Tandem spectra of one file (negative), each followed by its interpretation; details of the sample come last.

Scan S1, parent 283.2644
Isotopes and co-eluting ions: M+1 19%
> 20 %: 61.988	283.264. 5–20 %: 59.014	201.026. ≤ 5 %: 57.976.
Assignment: Best ion formula, uncertain: C18H35O2-. Much of the strong signal is not assigned to this ion. RT = 4.6 min CE 77.

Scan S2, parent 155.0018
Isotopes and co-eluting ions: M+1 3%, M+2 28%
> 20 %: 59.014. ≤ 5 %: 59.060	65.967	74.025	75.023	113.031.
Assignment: Best ion formula, uncertain: C3H7O5S-. Estimated probability 0.51. RT = 4.7 min CE 77.
Peak formulas, by exact mass: 59.014: C2H3O2- (CH4O3S lost)

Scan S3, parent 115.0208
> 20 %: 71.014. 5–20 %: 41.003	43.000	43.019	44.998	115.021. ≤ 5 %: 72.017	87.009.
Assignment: Small ions: 43.019 C2H3O-, 41.003 C2HO-. No confident formula. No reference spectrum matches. The spectrum may be mixed. RT = 4.4 min CE 77.

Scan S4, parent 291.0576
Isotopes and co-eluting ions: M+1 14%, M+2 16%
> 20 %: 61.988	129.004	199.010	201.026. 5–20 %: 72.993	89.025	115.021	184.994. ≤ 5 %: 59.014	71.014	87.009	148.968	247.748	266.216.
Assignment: Neutral losses: C6H10O5 to 129.004. Small ions: 89.025 C3H5O3-, 72.993 C2HO3-. Ranked ion formulas (unconfirmed): C8H19O7S2-, score 0.09. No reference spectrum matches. RT = 4.4 min CE 77.

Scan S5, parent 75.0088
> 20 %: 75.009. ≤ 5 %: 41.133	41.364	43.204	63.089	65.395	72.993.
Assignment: The ion is C2H3O3-. A better scan would help confirm this. RT = 4.5 min CE 77.

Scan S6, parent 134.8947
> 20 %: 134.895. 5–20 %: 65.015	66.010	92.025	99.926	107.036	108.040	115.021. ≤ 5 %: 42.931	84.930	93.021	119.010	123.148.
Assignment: No confident formula. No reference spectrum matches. The spectrum may be mixed. RT = 4.6 min CE 77.

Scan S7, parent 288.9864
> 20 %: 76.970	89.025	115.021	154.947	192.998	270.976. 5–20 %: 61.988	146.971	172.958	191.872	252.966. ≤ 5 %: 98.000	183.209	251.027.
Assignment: Neutral losses: H2O to 270.976. Small ions: 89.025 C3H5O3-. No confident formula. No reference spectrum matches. RT = 4.4 min CE 77.

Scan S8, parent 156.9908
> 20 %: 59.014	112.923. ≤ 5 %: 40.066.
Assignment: Neutral losses: H3PO4 to 59.014. Small ions: 59.014 C2H3O2-. No confident formula. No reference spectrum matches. The spectrum may be mixed. RT = 4.7 min CE 77.

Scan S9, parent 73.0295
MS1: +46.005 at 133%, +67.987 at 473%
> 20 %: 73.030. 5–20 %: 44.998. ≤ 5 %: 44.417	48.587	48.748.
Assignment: The ion is C3H5O2-. A better scan would help confirm this. Estimated probability 0.98. RT = 4.5 min CE 77.
Peak formulas, by exact mass: 44.998: CHO2- (C2H4 lost); 73.030: C3H5O2- precursor
Possible structures for C3H6O2 [M-H]- (probability): 0.10 propionate, CCC(=O)O; 0.03 Hydroxyacetone, CC(=O)CO; 0.87 not listed

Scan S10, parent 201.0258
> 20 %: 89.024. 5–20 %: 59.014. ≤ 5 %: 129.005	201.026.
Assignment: No confident formula. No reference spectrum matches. The spectrum may be mixed. RT = 4.4 min CE 77.

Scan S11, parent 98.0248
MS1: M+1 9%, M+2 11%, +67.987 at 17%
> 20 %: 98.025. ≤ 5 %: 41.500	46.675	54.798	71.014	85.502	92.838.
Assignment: The ion is C4H4NO2-. A better scan would help confirm this. RT = 4.6 min CE 77.

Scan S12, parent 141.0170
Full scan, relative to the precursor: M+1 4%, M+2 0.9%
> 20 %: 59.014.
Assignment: C4H6NaO4-; most likely C4H8O4 as [M+Na-2H]-. No structure assigned. Another ion of the same compound would help confirm this. Estimated probability 0.90. RT = 4.6 min CE 77.
Peak formulas, by exact mass: 59.014: C2H3O2- (C2H3NaO2 lost)

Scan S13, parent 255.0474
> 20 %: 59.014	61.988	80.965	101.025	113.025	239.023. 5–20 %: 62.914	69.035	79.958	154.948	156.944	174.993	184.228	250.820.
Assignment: Probably not a sample metabolite as such: magnesium adduct ion, MgC8H11N2O6-. Estimated probability 0.51. The spectrum may be mixed. RT = 4.6 min CE 77.

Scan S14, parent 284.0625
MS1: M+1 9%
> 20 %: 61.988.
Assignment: Best ion formula, uncertain: C8H14NO10-. Estimated probability 0.60. RT = 4.6 min CE 77.

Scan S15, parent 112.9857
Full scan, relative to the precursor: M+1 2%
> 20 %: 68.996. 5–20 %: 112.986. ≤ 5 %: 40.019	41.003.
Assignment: Likely Trifluoroacetic acid, O=C(O)C(F)(F)F (C2HF3O2, [M-H]-). Estimated probability 0.82. RT = 4.6 min CE 77.
Peak formulas, by exact mass: 68.996: CF3- (CO2 lost); 112.986: C2F3O2- precursor
Possible structures for C2HF3O2 [M-H]- (probability): 0.82 Trifluoroacetic acid, O=C(O)C(F)(F)F; 0.18 not listed

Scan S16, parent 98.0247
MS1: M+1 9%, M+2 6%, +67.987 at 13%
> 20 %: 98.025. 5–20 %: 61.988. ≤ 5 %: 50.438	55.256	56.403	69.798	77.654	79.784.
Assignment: The ion is C4H4NO2-. A better scan would help confirm this. RT = 4.5 min CE 77.

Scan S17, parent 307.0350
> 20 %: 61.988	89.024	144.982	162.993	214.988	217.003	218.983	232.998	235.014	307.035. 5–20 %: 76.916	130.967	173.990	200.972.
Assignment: Neutral losses: C6H10O5 to 144.982. Ranked ion formulas (unconfirmed): C7H17O9P2-, score 0.78. Assuming C7H17O9P2-: assigned ions: 235.014 C4H13O7P2-, 232.998 C4H11O7P2-, 218.983 C3H9O7P2-, 217.003 C4H11O6P2-, 214.988 C4H9O6P2-, 200.972 C3H7O6P2-, 162.993 CH9O5P2-, 144.982 CH7O4P2-, 89.024 C3H5O3-. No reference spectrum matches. RT = 4.4 min CE 77.

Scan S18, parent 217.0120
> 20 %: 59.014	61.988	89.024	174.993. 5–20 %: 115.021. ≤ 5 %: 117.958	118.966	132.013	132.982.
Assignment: Small ions: 89.024 C3H5O3-, 59.014 C2H3O2-. No confident formula. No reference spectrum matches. The spectrum may be mixed. RT = 4.4 min CE 77.

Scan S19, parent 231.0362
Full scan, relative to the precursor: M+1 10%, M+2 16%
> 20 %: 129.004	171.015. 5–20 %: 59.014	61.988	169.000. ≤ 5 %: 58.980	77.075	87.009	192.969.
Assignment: Neutral losses: C2H4O2 to 171.015. No confident formula. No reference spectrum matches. RT = 4.5 min CE 77.

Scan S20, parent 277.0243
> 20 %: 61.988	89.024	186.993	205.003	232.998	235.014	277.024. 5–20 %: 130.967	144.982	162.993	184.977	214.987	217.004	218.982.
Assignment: Neutral losses: C2H2O to 235.014, C2H4O2 to 217.004, C5H8O4 to 144.982. Small ions: 89.024 C3H5O3-. No confident formula. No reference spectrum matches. RT = 4.5 min CE 77.

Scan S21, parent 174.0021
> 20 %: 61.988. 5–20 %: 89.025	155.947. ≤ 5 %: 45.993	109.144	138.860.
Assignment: Reads as inorganic or metal-containing ion. Estimated probability 0.80. RT = 4.5 min CE 77.

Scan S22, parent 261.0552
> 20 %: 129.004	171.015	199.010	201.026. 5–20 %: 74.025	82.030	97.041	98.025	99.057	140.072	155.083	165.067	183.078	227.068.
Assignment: C9H13N2O5S-; most likely C9H14N2O5S as [M-H]-. No structure assigned. Much of the strong signal is not assigned to this ion. RT = 4.4 min CE 77.

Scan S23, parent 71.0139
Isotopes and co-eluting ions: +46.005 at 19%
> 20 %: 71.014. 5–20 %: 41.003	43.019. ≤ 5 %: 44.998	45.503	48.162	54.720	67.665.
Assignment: The ion is C3H3O2-. May be an in-source fragment. Estimated probability 0.99. RT = 4.4 min CE 77.
Peak formulas, by exact mass: 41.003: C2HO- (CH2O lost); 43.019: C2H3O- (CO lost); 44.998: CHO2- (C2H2 lost); 71.014: C3H3O2- precursor

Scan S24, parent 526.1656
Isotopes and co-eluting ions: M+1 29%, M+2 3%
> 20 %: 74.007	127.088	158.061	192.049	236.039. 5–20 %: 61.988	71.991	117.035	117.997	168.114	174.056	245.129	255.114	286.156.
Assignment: C26H28N3O7S-; most likely C26H29N3O7S as [M-H]-. No structure assigned. Estimated probability 0.76. RT = 4.7 min CE 77.
Peak formulas, by exact mass: 71.991: C2H2NS-; 74.007: C2H4NS-; 117.035: C8H5O-; 117.997: C3H4NO2S-; 127.088: C6H11N2O-; 158.061: C10H8NO-; 168.114: C8H14N3O-; 174.056: C10H8NO2-; 192.049: C10H10NOS-; 236.039: C11H10NO3S-; 245.129: C14H17N2O2-; 255.114: C15H15N2O2-; 286.156: C16H20N3O2-

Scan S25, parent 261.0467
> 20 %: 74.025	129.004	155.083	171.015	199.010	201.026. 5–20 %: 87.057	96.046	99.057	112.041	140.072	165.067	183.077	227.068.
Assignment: Neutral losses: C2H4O2 to 201.026. Small ions: 74.025 C2H4NO2-. Ranked ion formulas (unconfirmed): C9H14N2O3PS-, score 0.63. Top candidate: [M-H]- of C9H15N2O3PS. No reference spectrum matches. The spectrum may be mixed. RT = 4.5 min CE 77.

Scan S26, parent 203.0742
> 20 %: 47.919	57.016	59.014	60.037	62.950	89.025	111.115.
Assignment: Small ions: 89.025 C3H5O3-, 59.014 C2H3O2-. Ranked ion formulas (unconfirmed): C9H15O3S-, score 0.18. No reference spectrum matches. The spectrum may be mixed. RT = 4.5 min CE 77.

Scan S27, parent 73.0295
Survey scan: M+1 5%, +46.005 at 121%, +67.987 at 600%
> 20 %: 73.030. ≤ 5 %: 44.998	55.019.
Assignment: The ion is C3H5O2-. Estimated probability 1.00. RT = 4.6 min CE 77.
Peak formulas, by exact mass: 44.998: CHO2- (C2H4 lost); 55.019: C3H3O- (H2O lost); 73.030: C3H5O2- precursor
Possible structures for C3H6O2 [M-H]- (probability): 0.08 propionate, CCC(=O)O; 0.08 Hydroxyacetone, CC(=O)CO; 0.84 not listed

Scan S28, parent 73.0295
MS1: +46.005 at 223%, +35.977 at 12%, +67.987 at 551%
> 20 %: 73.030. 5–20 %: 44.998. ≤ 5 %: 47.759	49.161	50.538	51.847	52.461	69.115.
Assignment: The ion is C3H5O2-. A better scan would help confirm this. RT = 4.4 min CE 77.

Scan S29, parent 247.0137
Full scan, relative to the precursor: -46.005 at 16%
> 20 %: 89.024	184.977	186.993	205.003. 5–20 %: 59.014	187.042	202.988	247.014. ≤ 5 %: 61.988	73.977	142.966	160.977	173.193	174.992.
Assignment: Neutral losses: C2H2O to 205.003, C2H4O2 to 186.993. Small ions: 89.024 C3H5O3-, 59.014 C2H3O2-. No confident formula. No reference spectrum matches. RT = 4.5 min CE 77.

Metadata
Species: Mus musculus
Mass spectrometer: Thermo orbitrap exploris 240
Preparation in this study: Cells extracted with cold methanol containing D8-Phe, chloroform/water partition, 10-kDa filtration of aqueous phase; HILIC (BEH Amide) Vanquish coupled to Orbitrap Exploris 240, negative mode.
Material: differentiated brown adipocytes
Treatment: 13C-labelled BCAA (Leu, Ile, Val) tracer
Genotype: MBC knockout
Time: 2 h
Sample metadata: Cell
Dataset: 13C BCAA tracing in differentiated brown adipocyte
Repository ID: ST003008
